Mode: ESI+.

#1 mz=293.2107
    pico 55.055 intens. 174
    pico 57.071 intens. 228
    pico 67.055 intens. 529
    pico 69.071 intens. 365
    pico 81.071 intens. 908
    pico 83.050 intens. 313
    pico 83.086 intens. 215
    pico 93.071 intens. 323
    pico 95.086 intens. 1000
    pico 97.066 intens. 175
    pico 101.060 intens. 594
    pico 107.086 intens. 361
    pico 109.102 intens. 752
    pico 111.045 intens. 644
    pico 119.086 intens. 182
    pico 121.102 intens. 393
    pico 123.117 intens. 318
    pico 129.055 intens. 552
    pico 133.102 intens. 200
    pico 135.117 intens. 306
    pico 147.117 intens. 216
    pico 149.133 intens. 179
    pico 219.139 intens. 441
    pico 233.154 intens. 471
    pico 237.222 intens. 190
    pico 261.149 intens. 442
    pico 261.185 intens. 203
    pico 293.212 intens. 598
Neutral losses: CH4O to 261.185. Small ions: 109.102 C8H13+, 107.086 C8H11+, 95.086 C7H11+, 93.071 C7H9+, 83.086 C6H11+, 83.050 C5H7O+, 81.071 C6H9+, 69.071 C5H9+, 67.055 C5H7+, 57.071 C4H9+, 55.055 C4H7+. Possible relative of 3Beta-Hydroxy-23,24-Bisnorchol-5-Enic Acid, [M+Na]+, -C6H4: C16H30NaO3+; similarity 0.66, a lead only. Observed at 757 s.

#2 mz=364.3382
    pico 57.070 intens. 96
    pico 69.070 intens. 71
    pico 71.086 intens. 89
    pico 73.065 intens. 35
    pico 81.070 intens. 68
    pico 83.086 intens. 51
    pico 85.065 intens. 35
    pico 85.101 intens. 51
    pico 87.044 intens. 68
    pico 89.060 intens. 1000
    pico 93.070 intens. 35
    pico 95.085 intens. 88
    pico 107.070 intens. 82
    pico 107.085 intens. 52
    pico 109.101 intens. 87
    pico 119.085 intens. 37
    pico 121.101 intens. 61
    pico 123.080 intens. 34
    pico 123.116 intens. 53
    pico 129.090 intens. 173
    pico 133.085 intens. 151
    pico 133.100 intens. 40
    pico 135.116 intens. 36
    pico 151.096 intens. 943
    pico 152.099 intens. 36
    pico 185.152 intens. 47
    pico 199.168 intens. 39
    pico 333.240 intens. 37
Small ions: 85.101 C6H13+, 83.086 C6H11+, 81.070 C6H9+, 71.086 C5H11+, 69.070 C5H9+, 57.070 C4H9+. Observed at 754 s.

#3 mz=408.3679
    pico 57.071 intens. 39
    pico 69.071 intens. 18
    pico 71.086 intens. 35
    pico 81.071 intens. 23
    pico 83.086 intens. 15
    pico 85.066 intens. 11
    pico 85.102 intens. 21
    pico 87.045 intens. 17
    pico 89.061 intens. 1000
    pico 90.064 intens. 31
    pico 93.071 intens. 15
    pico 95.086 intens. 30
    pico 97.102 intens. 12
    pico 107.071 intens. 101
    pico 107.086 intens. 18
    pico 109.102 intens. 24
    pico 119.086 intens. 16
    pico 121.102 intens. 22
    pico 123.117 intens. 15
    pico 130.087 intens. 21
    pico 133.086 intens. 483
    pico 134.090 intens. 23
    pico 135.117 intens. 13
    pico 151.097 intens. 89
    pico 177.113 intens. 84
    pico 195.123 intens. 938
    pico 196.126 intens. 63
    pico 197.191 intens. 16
Small ions: 107.071 C4H11O3+, 89.061 C4H9O2+. Possible markers: 89.061 (polyethylene glycol unit). Observed at 759 s.

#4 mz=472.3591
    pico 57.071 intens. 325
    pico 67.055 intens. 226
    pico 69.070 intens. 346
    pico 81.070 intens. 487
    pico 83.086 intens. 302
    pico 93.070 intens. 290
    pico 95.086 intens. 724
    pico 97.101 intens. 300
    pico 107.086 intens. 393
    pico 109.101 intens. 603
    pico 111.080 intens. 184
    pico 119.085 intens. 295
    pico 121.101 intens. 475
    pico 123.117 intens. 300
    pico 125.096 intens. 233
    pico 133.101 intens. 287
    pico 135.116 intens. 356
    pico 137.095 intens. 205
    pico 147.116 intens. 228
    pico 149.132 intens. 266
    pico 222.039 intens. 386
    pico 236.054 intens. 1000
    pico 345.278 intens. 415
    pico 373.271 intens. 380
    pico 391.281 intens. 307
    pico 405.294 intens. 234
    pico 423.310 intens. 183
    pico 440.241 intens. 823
Small ions: 97.101 C7H13+, 83.086 C6H11+, 81.070 C6H9+, 69.070 C5H9+, 67.055 C5H7+, 57.071 C4H9+. Observed at 753 s.

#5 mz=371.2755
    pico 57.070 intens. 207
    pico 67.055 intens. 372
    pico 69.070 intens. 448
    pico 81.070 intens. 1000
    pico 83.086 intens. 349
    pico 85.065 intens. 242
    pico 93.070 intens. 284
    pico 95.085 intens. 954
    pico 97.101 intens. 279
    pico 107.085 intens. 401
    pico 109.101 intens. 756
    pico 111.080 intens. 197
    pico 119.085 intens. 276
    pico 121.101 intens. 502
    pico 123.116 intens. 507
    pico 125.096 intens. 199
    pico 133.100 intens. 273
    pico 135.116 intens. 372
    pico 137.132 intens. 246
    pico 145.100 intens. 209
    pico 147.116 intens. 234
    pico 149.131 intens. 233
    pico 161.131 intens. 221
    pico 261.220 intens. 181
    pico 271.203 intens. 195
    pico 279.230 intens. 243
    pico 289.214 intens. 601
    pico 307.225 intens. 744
Small ions: 81.070 C6H9+, 69.070 C5H9+, 67.055 C5H7+, 57.070 C4H9+. Observed at 752 s.

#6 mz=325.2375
    pico 57.071 intens. 190 (C4H9+)
    pico 67.055 intens. 306 (C5H7+)
    pico 69.071 intens. 339 (C5H9+)
    pico 71.087 intens. 153 (C5H11+)
    pico 81.071 intens. 525 (C6H9+)
    pico 83.050 intens. 257 (C5H7O+)
    pico 83.087 intens. 272 (C6H11+)
    pico 93.071 intens. 278 (C7H9+)
    pico 95.086 intens. 598 (C7H11+)
    pico 97.102 intens. 183 (C7H13+)
    pico 107.086 intens. 303 (C8H11+)
    pico 109.102 intens. 383 (C8H13+)
    pico 111.045 intens. 826 (C6H7O2+)
    pico 121.102 intens. 391
    pico 123.118 intens. 241 (C9H15+)
    pico 133.102 intens. 172
    pico 135.117 intens. 287 (C10H15+)
    pico 149.133 intens. 149
    pico 193.123 intens. 277
    pico 194.126 intens. 352
    pico 209.117 intens. 148
    pico 237.222 intens. 632
    pico 247.207 intens. 175 (C17H27O+ (loss of C2H6O3))
    pico 265.217 intens. 525
    pico 275.202 intens. 311
    pico 293.212 intens. 1000
    pico 294.216 intens. 163
    pico 311.223 intens. 690
C19H33O4+; most likely C19H32O4 as [M+H]+. No structure assigned. Observed at 760 s.

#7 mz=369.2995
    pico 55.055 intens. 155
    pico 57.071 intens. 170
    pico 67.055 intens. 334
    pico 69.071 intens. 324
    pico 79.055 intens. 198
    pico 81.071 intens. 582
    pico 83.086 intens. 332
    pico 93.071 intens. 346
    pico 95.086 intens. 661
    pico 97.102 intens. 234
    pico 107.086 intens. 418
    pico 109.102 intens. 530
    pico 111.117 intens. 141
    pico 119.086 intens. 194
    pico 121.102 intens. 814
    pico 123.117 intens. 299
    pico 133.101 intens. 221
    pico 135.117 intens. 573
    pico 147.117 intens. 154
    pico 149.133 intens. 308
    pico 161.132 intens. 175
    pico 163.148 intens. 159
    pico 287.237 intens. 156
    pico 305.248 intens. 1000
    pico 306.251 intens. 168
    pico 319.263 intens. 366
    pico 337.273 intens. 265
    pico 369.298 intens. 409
Neutral losses: CH4O to 337.273. Small ions: 119.086 C9H11+, 111.117 C8H15+, 109.102 C8H13+, 107.086 C8H11+, 97.102 C7H13+, 95.086 C7H11+, 93.071 C7H9+, 83.086 C6H11+, 81.071 C6H9+, 79.055 C6H7+, 69.071 C5H9+, 67.055 C5H7+, 57.071 C4H9+, 55.055 C4H7+. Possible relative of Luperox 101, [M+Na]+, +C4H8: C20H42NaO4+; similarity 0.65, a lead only. Observed at 757 s.

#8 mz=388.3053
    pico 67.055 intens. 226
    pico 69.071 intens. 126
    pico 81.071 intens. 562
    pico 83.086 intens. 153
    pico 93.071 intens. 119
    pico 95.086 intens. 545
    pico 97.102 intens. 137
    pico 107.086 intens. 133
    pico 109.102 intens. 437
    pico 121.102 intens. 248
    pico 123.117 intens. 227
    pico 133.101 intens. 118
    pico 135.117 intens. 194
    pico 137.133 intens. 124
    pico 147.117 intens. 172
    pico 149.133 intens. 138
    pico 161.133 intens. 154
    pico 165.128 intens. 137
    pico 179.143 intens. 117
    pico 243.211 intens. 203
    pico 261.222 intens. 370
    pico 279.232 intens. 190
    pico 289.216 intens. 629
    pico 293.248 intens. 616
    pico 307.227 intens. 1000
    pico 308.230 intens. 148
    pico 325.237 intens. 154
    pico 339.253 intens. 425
Small ions: 109.102 C8H13+, 107.086 C8H11+, 97.102 C7H13+, 95.086 C7H11+, 93.071 C7H9+, 83.086 C6H11+, 81.071 C6H9+, 69.071 C5H9+, 67.055 C5H7+. Observed at 758 s.

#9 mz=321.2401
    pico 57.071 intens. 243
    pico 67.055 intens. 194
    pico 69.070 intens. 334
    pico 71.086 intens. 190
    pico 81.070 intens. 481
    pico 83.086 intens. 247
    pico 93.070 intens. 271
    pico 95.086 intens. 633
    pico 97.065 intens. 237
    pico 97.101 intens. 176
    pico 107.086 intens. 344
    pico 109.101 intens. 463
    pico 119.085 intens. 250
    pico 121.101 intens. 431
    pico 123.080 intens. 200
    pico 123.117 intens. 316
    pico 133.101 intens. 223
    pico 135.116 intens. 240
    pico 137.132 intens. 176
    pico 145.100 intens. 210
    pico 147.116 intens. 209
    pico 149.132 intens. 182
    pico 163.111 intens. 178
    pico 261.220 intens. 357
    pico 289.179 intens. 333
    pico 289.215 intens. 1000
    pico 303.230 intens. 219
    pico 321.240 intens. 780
Neutral losses: H2O to 303.230, CH4O to 289.215, C2H4O2 to 261.220. Small ions: 83.086 C6H11+, 81.070 C6H9+, 71.086 C5H11+, 69.070 C5H9+, 67.055 C5H7+, 57.071 C4H9+. Observed at 753 s.

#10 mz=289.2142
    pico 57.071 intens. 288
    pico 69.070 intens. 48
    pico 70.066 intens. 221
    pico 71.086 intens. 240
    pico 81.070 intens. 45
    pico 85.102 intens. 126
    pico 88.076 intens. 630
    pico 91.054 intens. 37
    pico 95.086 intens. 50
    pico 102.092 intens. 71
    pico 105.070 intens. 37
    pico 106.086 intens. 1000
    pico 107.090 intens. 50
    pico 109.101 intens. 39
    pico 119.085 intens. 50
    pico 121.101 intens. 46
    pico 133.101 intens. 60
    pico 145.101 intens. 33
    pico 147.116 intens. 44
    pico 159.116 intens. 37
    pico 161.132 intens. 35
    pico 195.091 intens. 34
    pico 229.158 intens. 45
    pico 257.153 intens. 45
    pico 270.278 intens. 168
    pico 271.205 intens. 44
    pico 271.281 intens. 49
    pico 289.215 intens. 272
Small ions: 88.076 C4H10NO+, 85.102 C6H13+, 71.086 C5H11+, 70.066 C4H8N+, 57.071 C4H9+. Possible markers: 70.066 (proline immonium). Observed at 756 s.

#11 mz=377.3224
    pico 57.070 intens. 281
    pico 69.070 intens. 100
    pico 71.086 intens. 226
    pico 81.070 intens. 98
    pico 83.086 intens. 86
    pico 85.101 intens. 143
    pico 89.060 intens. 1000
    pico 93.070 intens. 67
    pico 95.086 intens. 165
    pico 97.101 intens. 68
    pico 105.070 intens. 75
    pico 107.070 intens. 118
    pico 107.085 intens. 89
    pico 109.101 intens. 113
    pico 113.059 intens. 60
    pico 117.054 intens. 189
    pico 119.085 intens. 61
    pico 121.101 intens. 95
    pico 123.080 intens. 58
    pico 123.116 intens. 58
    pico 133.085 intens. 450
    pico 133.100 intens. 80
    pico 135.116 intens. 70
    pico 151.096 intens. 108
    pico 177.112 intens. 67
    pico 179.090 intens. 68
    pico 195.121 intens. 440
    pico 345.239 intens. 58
Small ions: 85.101 C6H13+, 83.086 C6H11+, 81.070 C6H9+, 71.086 C5H11+, 69.070 C5H9+, 57.070 C4H9+. Observed at 751 s.

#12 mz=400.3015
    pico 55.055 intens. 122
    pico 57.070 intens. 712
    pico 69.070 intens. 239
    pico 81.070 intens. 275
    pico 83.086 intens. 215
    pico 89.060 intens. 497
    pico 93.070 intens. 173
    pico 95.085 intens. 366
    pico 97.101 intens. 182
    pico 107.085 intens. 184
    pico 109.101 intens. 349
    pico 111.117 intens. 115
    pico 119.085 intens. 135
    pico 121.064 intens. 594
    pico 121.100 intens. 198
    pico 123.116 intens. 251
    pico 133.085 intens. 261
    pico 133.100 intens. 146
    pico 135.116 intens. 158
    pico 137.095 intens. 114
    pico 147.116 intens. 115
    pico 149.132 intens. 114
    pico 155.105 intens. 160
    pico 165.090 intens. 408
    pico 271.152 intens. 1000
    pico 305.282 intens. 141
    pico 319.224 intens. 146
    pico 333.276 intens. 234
Small ions: 83.086 C6H11+, 81.070 C6H9+, 69.070 C5H9+, 57.070 C4H9+, 55.055 C4H7+. Observed at 752 s.

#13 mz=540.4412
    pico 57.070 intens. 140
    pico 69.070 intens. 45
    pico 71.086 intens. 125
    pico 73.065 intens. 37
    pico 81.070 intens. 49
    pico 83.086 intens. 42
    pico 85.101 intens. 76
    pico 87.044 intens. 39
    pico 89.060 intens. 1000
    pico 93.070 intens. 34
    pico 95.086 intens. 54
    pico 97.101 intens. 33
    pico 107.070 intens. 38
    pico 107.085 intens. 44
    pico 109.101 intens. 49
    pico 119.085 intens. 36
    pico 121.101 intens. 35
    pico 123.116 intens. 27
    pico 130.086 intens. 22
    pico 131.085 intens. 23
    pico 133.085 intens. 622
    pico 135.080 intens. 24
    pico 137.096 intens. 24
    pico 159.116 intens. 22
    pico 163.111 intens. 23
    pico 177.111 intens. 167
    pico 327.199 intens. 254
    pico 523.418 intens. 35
Small ions: 85.101 C6H13+, 71.086 C5H11+, 57.070 C4H9+. Observed at 750 s.

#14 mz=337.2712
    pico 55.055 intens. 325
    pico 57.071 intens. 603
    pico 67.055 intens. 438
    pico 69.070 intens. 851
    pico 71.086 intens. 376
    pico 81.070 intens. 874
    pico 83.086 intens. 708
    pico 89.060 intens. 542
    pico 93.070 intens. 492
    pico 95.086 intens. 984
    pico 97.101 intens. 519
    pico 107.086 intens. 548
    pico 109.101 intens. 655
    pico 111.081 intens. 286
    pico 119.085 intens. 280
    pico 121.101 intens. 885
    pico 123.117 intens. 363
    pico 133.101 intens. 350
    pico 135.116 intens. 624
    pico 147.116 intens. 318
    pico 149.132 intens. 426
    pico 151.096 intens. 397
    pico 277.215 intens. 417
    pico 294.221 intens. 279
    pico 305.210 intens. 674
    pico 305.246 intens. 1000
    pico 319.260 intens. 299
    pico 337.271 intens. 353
Neutral losses: CH4O to 305.246. Small ions: 93.070 C7H9+, 89.060 C4H9O2+, 83.086 C6H11+, 81.070 C6H9+, 71.086 C5H11+, 69.070 C5H9+, 67.055 C5H7+, 57.071 C4H9+, 55.055 C4H7+. Possible markers: 89.060 (polyethylene glycol unit). Observed at 753 s.

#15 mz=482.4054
    pico 57.071 intens. 45 (C4H9+)
    pico 67.055 intens. 18
    pico 69.071 intens. 37
    pico 71.087 intens. 27
    pico 81.071 intens. 38
    pico 83.087 intens. 26
    pico 87.045 intens. 24
    pico 89.061 intens. 1000
    pico 90.064 intens. 21
    pico 93.071 intens. 25
    pico 95.086 intens. 42 (C7H11+)
    pico 97.102 intens. 20
    pico 107.071 intens. 38
    pico 107.086 intens. 33
    pico 109.102 intens. 44 (C8H13+)
    pico 119.086 intens. 25
    pico 121.102 intens. 29
    pico 123.081 intens. 21
    pico 123.118 intens. 20
    pico 130.087 intens. 29
    pico 133.087 intens. 570
    pico 134.090 intens. 19
    pico 135.117 intens. 24
    pico 177.113 intens. 174
    pico 195.123 intens. 40
    pico 239.149 intens. 40
    pico 283.176 intens. 465
    pico 284.180 intens. 29
C25H56NO7+; most likely C25H52O7 as [M+NH4]+. No structure assigned. Observed at 760 s.
Structure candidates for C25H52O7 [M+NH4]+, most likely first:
CCCCCCCCCCCCCOCCOCCOCCOCCOCCOCCO 13%
CCCCCCCCCCCC(C)OCCOCCOCCOCCOCCOCCO (in silico) 7%
none of these 80%

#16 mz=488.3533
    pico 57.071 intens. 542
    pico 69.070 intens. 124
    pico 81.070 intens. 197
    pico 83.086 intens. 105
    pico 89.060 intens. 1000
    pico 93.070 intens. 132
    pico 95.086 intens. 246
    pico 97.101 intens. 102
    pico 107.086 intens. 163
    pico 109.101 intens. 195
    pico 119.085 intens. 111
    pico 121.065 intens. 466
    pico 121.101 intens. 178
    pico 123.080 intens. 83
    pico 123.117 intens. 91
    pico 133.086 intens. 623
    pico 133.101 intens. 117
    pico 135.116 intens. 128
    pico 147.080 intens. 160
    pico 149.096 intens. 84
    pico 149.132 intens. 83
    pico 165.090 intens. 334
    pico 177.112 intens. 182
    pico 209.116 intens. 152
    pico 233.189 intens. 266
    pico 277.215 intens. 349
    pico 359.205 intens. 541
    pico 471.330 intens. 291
Neutral losses: NH3 to 471.330. Small ions: 93.070 C7H9+, 89.060 C4H9O2+, 83.086 C6H11+, 81.070 C6H9+, 69.070 C5H9+, 57.071 C4H9+. Possible markers: 89.060 (polyethylene glycol unit). Observed at 755 s.

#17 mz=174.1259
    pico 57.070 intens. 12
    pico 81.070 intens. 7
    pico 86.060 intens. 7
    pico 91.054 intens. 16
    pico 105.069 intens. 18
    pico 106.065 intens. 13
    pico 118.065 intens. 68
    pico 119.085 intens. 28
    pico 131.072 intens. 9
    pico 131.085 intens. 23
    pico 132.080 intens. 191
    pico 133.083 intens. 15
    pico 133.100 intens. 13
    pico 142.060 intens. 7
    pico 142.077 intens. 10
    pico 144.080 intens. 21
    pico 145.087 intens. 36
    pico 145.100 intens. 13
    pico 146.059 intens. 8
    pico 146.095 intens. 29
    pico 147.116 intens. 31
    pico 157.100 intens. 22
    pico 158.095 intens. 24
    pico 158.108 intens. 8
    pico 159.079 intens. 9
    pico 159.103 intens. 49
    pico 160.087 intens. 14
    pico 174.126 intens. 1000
Neutral losses: HCN to 147.116, C2H4 to 146.095, C3H6 to 132.080, C4H8 to 118.065. Small ions: 57.070 C4H9+. Observed at 750 s.

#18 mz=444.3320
    pico 57.071 intens. 620 (C4H9+)
    pico 69.071 intens. 202 (C5H9+)
    pico 81.071 intens. 243 (C6H9+)
    pico 83.087 intens. 143 (C6H11+)
    pico 89.061 intens. 883
    pico 93.071 intens. 158 (C7H9+)
    pico 95.087 intens. 282 (C7H11+)
    pico 107.086 intens. 157 (C8H11+)
    pico 109.102 intens. 240 (C8H13+)
    pico 119.086 intens. 215 (C9H11+)
    pico 121.066 intens. 646 (C8H9O+)
    pico 121.102 intens. 173
    pico 123.118 intens. 151 (C9H15+)
    pico 133.087 intens. 616
    pico 133.102 intens. 190
    pico 135.117 intens. 119
    pico 147.081 intens. 146 (C10H11O+)
    pico 147.117 intens. 118
    pico 165.092 intens. 470
    pico 209.118 intens. 193
    pico 233.191 intens. 181
    pico 277.217 intens. 186
    pico 303.234 intens. 116
    pico 315.182 intens. 1000
    pico 316.186 intens. 120
    pico 345.244 intens. 400
    pico 377.269 intens. 196
    pico 427.308 intens. 311
Composition C24H46NO6+; not identified further. Observed at 761 s.

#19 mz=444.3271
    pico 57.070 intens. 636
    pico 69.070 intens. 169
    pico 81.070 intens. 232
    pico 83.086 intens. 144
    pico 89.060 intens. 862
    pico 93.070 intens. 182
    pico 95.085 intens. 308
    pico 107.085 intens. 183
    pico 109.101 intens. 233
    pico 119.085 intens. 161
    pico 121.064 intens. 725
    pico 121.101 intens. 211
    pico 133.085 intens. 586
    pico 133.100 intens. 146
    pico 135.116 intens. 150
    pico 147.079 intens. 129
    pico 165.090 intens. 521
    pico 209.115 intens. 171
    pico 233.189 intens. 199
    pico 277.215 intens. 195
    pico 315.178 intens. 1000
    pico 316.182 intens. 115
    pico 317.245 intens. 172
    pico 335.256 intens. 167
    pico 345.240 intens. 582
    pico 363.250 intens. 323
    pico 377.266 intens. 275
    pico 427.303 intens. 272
Neutral losses: NH3 to 427.303. Small ions: 83.086 C6H11+, 81.070 C6H9+, 69.070 C5H9+, 57.070 C4H9+. Observed at 750 s.

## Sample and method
Listed for the study as a whole: Synechococcus, environmental samples
Instrument: Q Exactive
Sample metadata: method: Pos mode, MS2; material: marine DOM
Project: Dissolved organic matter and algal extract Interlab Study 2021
